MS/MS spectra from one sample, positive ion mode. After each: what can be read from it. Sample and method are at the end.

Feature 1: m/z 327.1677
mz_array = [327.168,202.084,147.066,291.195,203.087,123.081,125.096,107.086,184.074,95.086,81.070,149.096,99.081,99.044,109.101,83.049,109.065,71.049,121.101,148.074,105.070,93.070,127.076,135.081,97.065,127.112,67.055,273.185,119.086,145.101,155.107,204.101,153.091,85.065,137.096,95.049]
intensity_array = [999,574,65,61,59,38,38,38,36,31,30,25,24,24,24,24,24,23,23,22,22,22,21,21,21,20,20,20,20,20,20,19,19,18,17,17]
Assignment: Small ions: 125.096 C8H13O+, 123.081 C8H11O+, 107.086 C8H11+, 95.086 C7H11+, 81.070 C6H9+. RT 212 s.

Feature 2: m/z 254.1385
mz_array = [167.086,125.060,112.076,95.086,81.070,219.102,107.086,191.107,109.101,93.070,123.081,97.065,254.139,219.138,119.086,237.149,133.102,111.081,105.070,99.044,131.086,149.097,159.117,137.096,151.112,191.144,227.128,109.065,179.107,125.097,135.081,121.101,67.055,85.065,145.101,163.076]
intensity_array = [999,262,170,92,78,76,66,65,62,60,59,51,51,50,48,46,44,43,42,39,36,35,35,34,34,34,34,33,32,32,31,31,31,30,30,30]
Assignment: Ion C13H20NO4+, likely [M+NH4]+ of C13H16O4; structure open. RT 210 s.

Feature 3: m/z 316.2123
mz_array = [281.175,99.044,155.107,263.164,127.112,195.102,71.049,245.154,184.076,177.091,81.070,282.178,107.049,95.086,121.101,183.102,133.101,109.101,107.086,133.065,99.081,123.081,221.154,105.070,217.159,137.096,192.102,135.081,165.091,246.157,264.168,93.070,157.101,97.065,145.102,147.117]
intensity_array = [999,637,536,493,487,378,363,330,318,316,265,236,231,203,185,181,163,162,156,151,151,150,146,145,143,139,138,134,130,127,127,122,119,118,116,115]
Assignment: Mass differences fit H2O + NH3 to 281.175. Small ions: 155.107 C9H15O2+, 137.096 C9H13O+, 127.112 C8H15O+, 123.081 C8H11O+, 121.101 C9H13+, 109.101 C8H13+, 107.086 C8H11+, 107.049 C7H7O+, 105.070 C8H9+, 99.081 C6H11O+, 99.044 C5H7O2+, 97.065 C6H9O+, 95.086 C7H11+, 93.070 C7H9+, 81.070 C6H9+, 71.049 C4H7O+. Tentative formulas, best first: C16H30NO5+ (80% of fragment height). RT 215 s.

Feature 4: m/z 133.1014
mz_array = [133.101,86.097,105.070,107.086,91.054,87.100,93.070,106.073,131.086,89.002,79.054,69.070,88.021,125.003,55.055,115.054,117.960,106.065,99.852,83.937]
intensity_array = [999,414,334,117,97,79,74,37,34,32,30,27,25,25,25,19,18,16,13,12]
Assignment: Mass differences fit C2H4 to 105.070, C3H6 to 91.054. Small ions: 131.086 C10H11+, 107.086 C8H11+, 105.070 C8H9+, 93.070 C7H9+, 91.054 C7H7+, 79.054 C6H7+, 55.055 C4H7+. RT 206 s.

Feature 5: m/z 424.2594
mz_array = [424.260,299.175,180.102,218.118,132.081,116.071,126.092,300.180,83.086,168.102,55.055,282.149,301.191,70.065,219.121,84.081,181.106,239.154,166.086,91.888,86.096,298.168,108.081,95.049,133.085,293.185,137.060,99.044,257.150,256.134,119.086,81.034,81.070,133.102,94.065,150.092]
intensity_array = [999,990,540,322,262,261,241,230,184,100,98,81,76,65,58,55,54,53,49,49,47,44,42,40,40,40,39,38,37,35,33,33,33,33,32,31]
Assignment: Ion formula probably C25H34N3O3+. Estimated probability 0.51. RT 209 s.
Peak formulas, by exact mass: 55.055 C4H7+ | 70.065 C4H8N+ | 83.086 C6H11+ | 84.081 C5H10N+ | 86.096 C5H12N+ | 95.049 C6H7O+ | 108.081 C7H10N+ | 116.071 C5H10NO2+ | 126.092 C7H12NO+ | 132.081 C9H10N+ | 166.086 C9H12NO2+ | 168.102 C9H14NO2+ | 180.102 C10H14NO2+ | 218.118 C13H16NO2+ | 239.154 C16H19N2+ | 282.149 C18H20NO2+ | 293.185 C16H25N2O3+ | 299.175 C18H23N2O2+ | 301.191 C18H25N2O2+ | 424.260 C25H34N3O3+ precursor

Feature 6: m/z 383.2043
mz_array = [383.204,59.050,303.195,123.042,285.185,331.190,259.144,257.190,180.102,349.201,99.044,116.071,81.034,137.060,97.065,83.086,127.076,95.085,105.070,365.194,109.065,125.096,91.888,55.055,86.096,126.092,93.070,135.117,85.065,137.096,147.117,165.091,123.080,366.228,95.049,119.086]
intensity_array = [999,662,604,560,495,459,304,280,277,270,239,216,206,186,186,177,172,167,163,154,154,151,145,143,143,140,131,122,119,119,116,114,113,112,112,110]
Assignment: Mass differences fit H2O to 365.194. Small ions: 147.117 C11H15+, 137.096 C9H13O+, 137.060 C8H9O2+, 135.117 C10H15+, 127.076 C7H11O2+, 126.092 C7H12NO+, 125.096 C8H13O+, 123.080 C8H11O+, 119.086 C9H11+, 116.071 C5H10NO2+, 109.065 C7H9O+, 105.070 C8H9+, 99.044 C5H7O2+, 97.065 C6H9O+, 95.085 C7H11+, 95.049 C6H7O+, 93.070 C7H9+, 86.096 C5H12N+, 85.065 C5H9O+, 83.086 C6H11+, 81.034 C5H5O+, 59.050 C3H7O+, 55.055 C4H7+. RT 209 s.

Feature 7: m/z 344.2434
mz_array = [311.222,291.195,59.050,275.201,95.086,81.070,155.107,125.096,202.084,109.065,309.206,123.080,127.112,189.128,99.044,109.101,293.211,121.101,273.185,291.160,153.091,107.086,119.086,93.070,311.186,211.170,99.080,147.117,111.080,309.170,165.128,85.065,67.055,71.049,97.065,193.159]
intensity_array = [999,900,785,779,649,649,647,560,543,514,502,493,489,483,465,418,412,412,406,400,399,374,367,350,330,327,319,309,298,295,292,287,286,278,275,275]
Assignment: Ion C18H34NO5+, likely [M+NH4]+ of C18H30O5; structure open. Estimated probability 0.92. RT 207 s.
Peak formulas, by exact mass: 59.050 C3H7O+ | 67.055 C5H7+ | 71.049 C4H7O+ | 81.070 C6H9+ | 85.065 C5H9O+ | 93.070 C7H9+ | 95.086 C7H11+ | 97.065 C6H9O+ | 99.044 C5H7O2+ | 99.080 C6H11O+ | 107.086 C8H11+ | 109.065 C7H9O+ | 109.101 C8H13+ | 111.080 C7H11O+ | 119.086 C9H11+ | 121.101 C9H13+ | 123.080 C8H11O+ | 125.096 C8H13O+ | 127.112 C8H15O+ | 147.117 C11H15+ | 153.091 C9H13O2+ | 155.107 C9H15O2+ | 165.128 C11H17O+ | 189.128 C13H17O+ | 193.159 C13H21O+ | 211.170 C13H23O2+ | 273.185 C18H25O2+ loss of H9NO3 | 291.195 C18H27O3+ loss of 2 H2O + NH3 | 309.206 C18H29O4+ loss of H2O + NH3

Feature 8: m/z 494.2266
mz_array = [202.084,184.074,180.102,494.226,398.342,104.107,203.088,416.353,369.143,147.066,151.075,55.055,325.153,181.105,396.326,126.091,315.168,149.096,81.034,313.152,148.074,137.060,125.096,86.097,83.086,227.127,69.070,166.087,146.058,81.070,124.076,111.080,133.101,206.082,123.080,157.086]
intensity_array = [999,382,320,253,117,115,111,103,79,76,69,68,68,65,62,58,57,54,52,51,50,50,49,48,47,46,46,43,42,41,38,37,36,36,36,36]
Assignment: Small ions: 149.096 C10H13O+, 126.091 C7H12NO+, 104.107 C5H14NO+, 81.034 C5H5O+, 55.055 C4H7+. RT 207 s.

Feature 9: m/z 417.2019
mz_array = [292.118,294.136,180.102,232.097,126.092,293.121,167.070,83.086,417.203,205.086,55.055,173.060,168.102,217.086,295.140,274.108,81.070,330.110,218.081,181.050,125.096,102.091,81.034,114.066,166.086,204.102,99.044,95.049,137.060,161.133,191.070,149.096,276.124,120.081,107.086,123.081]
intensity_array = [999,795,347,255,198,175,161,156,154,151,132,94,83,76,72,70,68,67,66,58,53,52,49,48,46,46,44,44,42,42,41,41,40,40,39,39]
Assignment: Ion formula probably C22H29N2O6+. This scan alone may not settle the call. Estimated probability 0.65. RT 214 s.
Peak formulas, by exact mass: 55.055 C4H7+ | 81.034 C5H5O+ | 81.070 C6H9+ | 83.086 C6H11+ | 95.049 C6H7O+ | 99.044 C5H7O2+ | 102.091 C5H12NO+ | 125.096 C8H13O+ | 126.092 C7H12NO+ | 137.060 C8H9O2+ | 149.096 C10H13O+ | 161.133 C12H17+ | 166.086 C9H12NO2+ | 167.070 C9H11O3+ | 168.102 C9H14NO2+ | 173.060 C11H9O2+ | 180.102 C10H14NO2+ | 181.050 C9H9O4+ | 191.070 C11H11O3+ | 204.102 C12H14NO2+ | 205.086 C12H13O3+ | 217.086 C13H13O3+ | 218.081 C12H12NO3+ | 232.097 C13H14NO3+ | 274.108 C15H16NO4+ | 276.124 C15H18NO4+ | 292.118 C15H18NO5+ | 294.136 C18H18N2O2+• | 417.203 C22H29N2O6+ precursor

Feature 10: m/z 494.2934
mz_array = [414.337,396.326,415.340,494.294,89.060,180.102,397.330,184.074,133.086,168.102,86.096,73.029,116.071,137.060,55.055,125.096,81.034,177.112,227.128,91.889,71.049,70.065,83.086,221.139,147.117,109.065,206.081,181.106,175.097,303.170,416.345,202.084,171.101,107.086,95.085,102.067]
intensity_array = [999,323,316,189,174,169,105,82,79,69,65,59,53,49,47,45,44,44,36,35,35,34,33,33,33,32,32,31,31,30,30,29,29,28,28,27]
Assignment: Ion C27H44NO5S+, likely [M+H]+ of C27H43NO5S; structure open. Estimated probability 0.71. RT 210 s.
Peak formulas, by exact mass: 55.055 C4H7+ | 73.029 C3H5O2+ | 81.034 C5H5O+ | 86.096 C5H12N+ | 116.071 C5H10NO2+ | 125.096 C8H13O+ | 137.060 C8H9O2+ | 168.102 C9H14NO2+ | 180.102 C10H14NO2+ | 396.326 C27H42NO+ loss of H2O4S | 414.337 C27H44NO2+ loss of SO3 | 494.294 C27H44NO5S+ precursor

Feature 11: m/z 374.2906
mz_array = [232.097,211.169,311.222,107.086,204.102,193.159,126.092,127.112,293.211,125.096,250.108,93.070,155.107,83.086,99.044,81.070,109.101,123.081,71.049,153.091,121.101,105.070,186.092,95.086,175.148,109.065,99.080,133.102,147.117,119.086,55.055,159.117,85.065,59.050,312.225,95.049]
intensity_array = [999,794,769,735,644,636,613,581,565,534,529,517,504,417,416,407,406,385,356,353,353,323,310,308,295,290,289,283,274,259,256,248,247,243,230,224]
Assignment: Ion formula probably C20H40NO5+. Estimated probability 0.54. RT 211 s.
Peak formulas, by exact mass: 55.055 C4H7+ | 59.050 C3H7O+ | 71.049 C4H7O+ | 81.070 C6H9+ | 83.086 C6H11+ | 85.065 C5H9O+ | 93.070 C7H9+ | 95.049 C6H7O+ | 95.086 C7H11+ | 99.044 C5H7O2+ | 99.080 C6H11O+ | 105.070 C8H9+ | 107.086 C8H11+ | 109.065 C7H9O+ | 109.101 C8H13+ | 119.086 C9H11+ | 121.101 C9H13+ | 123.081 C8H11O+ | 125.096 C8H13O+ | 127.112 C8H15O+ | 133.102 C10H13+ | 147.117 C11H15+ | 153.091 C9H13O2+ | 155.107 C9H15O2+ | 159.117 C12H15+ | 175.148 C13H19+ | 193.159 C13H21O+ | 211.169 C13H23O2+ | 293.211 C18H29O3+ loss of C2H11NO2 | 311.222 C18H31O4+ loss of C2H9NO

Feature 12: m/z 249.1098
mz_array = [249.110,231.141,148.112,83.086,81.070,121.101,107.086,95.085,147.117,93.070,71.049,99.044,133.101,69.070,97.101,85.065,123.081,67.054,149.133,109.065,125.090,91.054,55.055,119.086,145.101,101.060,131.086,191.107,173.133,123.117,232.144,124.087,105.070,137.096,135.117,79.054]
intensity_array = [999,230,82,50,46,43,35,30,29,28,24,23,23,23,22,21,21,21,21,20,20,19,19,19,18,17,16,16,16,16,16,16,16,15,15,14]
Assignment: Ion C12H18NaO4+, likely [M+Na]+ of C12H18O4; structure open. RT 213 s.

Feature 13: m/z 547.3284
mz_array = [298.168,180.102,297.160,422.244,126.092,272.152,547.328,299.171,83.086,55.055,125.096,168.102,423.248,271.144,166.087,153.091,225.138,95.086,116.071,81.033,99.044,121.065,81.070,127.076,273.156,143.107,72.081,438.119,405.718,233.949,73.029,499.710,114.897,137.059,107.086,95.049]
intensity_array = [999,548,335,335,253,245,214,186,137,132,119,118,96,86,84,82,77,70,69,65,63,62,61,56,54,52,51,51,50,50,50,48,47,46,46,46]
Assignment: Ion formula probably C32H43N4O4+. This scan alone may not settle the call. Estimated probability 0.73. RT 214 s.
Peak formulas, by exact mass: 55.055 C4H7+ | 72.081 C4H10N+ | 73.029 C3H5O2+ | 81.033 C5H5O+ | 81.070 C6H9+ | 83.086 C6H11+ | 95.049 C6H7O+ | 95.086 C7H11+ | 99.044 C5H7O2+ | 107.086 C8H11+ | 116.071 C5H10NO2+ | 121.065 C8H9O+ | 125.096 C8H13O+ | 126.092 C7H12NO+ | 127.076 C7H11O2+ | 137.059 C8H9O2+ | 143.107 C8H15O2+ | 153.091 C9H13O2+ | 166.087 C9H12NO2+ | 168.102 C9H14NO2+ | 180.102 C10H14NO2+ | 225.138 C15H17N2+ | 271.144 C16H19N2O2+ | 272.152 C16H20N2O2+• | 297.160 C18H21N2O2+ | 298.168 C18H22N2O2+• | 422.244 C25H32N3O3+ | 547.328 C32H43N4O4+ precursor

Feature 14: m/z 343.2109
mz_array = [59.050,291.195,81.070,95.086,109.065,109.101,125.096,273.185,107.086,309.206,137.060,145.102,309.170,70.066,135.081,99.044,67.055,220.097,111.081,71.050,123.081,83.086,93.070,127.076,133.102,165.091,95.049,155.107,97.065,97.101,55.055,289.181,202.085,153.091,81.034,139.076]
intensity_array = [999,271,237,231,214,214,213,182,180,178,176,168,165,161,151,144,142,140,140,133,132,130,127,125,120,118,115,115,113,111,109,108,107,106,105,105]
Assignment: Mass differences fit 3 H2O to 289.181. Small ions: 155.107 C9H15O2+, 145.102 C11H13+, 139.076 C8H11O2+, 137.060 C8H9O2+, 135.081 C9H11O+, 133.102 C10H13+, 127.076 C7H11O2+, 125.096 C8H13O+, 123.081 C8H11O+, 111.081 C7H11O+, 109.101 C8H13+, 109.065 C7H9O+, 107.086 C8H11+, 99.044 C5H7O2+, 97.101 C7H13+, 97.065 C6H9O+, 95.086 C7H11+, 95.049 C6H7O+, 93.070 C7H9+, 83.086 C6H11+, 81.070 C6H9+, 81.034 C5H5O+, 71.050 C4H7O+, 70.066 C4H8N+, 67.055 C5H7+, 59.050 C3H7O+, 55.055 C4H7+. RT 205 s.

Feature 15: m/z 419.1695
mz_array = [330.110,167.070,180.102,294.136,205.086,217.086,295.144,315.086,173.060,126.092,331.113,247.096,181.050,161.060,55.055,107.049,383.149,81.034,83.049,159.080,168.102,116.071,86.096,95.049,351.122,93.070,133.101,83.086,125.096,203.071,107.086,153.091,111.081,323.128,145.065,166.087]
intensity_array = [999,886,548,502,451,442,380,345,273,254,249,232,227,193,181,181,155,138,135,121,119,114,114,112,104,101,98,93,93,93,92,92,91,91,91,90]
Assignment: Mass differences fit 2 H2O to 383.149. Small ions: 133.101 C10H13+, 126.092 C7H12NO+, 125.096 C8H13O+, 116.071 C5H10NO2+, 111.081 C7H11O+, 107.086 C8H11+, 107.049 C7H7O+, 95.049 C6H7O+, 93.070 C7H9+, 86.096 C5H12N+, 83.086 C6H11+, 83.049 C5H7O+, 81.034 C5H5O+, 55.055 C4H7+. RT 208 s.

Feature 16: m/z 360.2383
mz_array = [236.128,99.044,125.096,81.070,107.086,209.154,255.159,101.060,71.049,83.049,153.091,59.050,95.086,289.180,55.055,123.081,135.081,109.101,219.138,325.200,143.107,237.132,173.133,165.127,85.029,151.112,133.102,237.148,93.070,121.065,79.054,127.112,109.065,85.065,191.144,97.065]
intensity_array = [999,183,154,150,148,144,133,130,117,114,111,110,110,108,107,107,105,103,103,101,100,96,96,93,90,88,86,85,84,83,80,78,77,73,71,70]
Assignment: Ion C18H34NO6+, likely [M+NH4]+ of C18H30O6; structure open. Estimated probability 0.83. RT 212 s.
Peak formulas, by exact mass: 55.055 C4H7+ | 59.050 C3H7O+ | 71.049 C4H7O+ | 79.054 C6H7+ | 81.070 C6H9+ | 83.049 C5H7O+ | 85.029 C4H5O2+ | 85.065 C5H9O+ | 93.070 C7H9+ | 95.086 C7H11+ | 97.065 C6H9O+ | 99.044 C5H7O2+ | 101.060 C5H9O2+ | 107.086 C8H11+ | 109.065 C7H9O+ | 109.101 C8H13+ | 121.065 C8H9O+ | 123.081 C8H11O+ | 125.096 C8H13O+ | 127.112 C8H15O+ | 133.102 C10H13+ | 135.081 C9H11O+ | 143.107 C8H15O2+ | 151.112 C10H15O+ | 153.091 C9H13O2+ | 165.127 C11H17O+ | 173.133 C13H17+ | 191.144 C13H19O+ | 209.154 C13H21O2+ | 255.159 C14H23O4+ | 289.180 C18H25O3+ loss of H9NO3 | 325.200 C18H29O5+ loss of H2O + NH3
